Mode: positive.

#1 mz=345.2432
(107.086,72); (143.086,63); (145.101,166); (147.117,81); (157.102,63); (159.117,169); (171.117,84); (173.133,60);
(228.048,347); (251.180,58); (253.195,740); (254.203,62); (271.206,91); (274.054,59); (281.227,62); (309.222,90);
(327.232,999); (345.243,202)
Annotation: C22H33O3+; most likely C22H36O5 as [M+H-2H2O]+. No structure assigned. Class: Steroids and steroid derivatives. It comes off at 3.8 min.
Ranked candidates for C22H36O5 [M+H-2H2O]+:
- Bisnorcholic acid, CC(C(=O)O)C1CCC2C3C(O)CC4CC(O)CCC4(C)C3CC(O)C12C, p=0.22
- Dinoravicholic acid, CC(C(=O)O)C1C(O)CC2C3C(O)CC4CC(O)CCC4(C)C3CCC21C, p=0.06
- something else, p=0.72
Fragment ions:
- 345.243 C22H33O3+ precursor
- 327.232 C22H31O2+ (loss of H2O)
- 309.222 C22H29O+ (loss of 2 H2O)
- 281.227 C21H29+ (loss of CH2O2 + H2O)
- 271.206 C19H27O+ (loss of C3H6O2)
- 253.195 C19H25+ (loss of C3H8O3)
- 251.180 C19H23+ (loss of C3H10O3)
- 173.133 C13H17+ (loss of C9H16O3)
- 171.117 C13H15+ (loss of C9H18O3)
- 159.117 C12H15+ (loss of C10H18O3)
- 157.102 C12H13+ (loss of C10H20O3)
- 147.117 C11H15+ (loss of C11H18O3)
- 145.101 C11H13+
- 143.086 C11H11+
- 107.086 C8H11+

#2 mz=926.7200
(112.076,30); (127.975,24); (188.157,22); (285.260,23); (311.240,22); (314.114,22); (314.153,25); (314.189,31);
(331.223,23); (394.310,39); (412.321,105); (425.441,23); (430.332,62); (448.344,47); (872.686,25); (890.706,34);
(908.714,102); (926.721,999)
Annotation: Losses from the precursor: 3 H2O to 872.686. By mass alone: 112.076 C6H10NO+. No confident formula. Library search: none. It comes off at 4.5 min.

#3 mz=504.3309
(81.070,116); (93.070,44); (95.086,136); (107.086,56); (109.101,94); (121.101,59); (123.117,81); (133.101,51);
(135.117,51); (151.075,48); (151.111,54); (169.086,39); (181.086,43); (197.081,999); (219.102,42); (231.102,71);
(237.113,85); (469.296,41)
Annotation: C29H46NO6+; most likely C29H42O6 as [M+NH4]+. No structure assigned. It comes off at 7.4 min.
Fragment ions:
- 469.296 C29H41O5+ (loss of H2O + NH3)
- 237.113 C13H17O4+
- 231.102 C14H15O3+
- 219.102 C13H15O3+
- 197.081 C10H13O4+
- 181.086 C10H13O3+
- 151.111 C10H15O+
- 151.075 C9H11O2+
- 135.117 C10H15+
- 133.101 C10H13+
- 123.117 C9H15+
- 121.101 C9H13+
- 109.101 C8H13+
- 107.086 C8H11+
- 95.086 C7H11+
- 93.070 C7H9+
- 81.070 C6H9+

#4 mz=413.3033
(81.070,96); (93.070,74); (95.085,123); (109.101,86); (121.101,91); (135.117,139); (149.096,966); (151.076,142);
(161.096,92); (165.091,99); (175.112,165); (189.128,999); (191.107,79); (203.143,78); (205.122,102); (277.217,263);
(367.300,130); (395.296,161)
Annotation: Tentative formulas, best first: C25H42NaO3+, score 0.55. If right, neutral C25H42O3, [M+Na]+. Under C25H42NaO3+: fragments: 277.217 C18H29O2+, 205.122 C13H17O2+, 203.143 C14H19O+, 191.107 C12H15O2+, 189.128 C13H17O+, 175.112 C12H15O+, 165.091 C10H13O2+, 161.096 C11H13O+, 151.076 C9H11O2+, 149.096 C10H13O+, 135.117 C10H15+, 121.101 C9H13+, 109.101 C8H13+, 95.085 C7H11+, 93.070 C7H9+, 81.070 C6H9+. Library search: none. It comes off at 7.4 min.

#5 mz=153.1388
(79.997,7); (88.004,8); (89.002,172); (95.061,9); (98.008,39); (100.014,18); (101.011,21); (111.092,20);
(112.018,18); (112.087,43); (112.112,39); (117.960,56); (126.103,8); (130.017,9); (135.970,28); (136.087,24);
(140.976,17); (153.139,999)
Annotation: Best ion formula, uncertain: C9H17N2+. This spectrum alone may not be enough to confirm it. It comes off at 8.4 min.

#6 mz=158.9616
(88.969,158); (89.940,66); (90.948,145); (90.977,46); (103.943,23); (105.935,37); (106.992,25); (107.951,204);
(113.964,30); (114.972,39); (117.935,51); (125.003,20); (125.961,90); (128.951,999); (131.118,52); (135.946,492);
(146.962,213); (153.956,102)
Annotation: Likely inorganic or metal-containing ion. It comes off at 8.6 min.

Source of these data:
Sample origin: Mus musculus
Mass spectrometer: Q Exactive
Preparation in this study: Feces homogenized in 50% MeOH/water 1:10 w/v, dried, resuspended with sulfadimethoxine standard. Kinetex polar C18 UPLC, Q Exactive Orbitrap, positive ESI, data-dependent MS/MS.
Sample metadata: method: LC-MS/MS positive mode, Q Exactive, C18; material: feces; extract: 50% methanol in water
Data set: Sex differences in HCC mouse fecal
MassIVE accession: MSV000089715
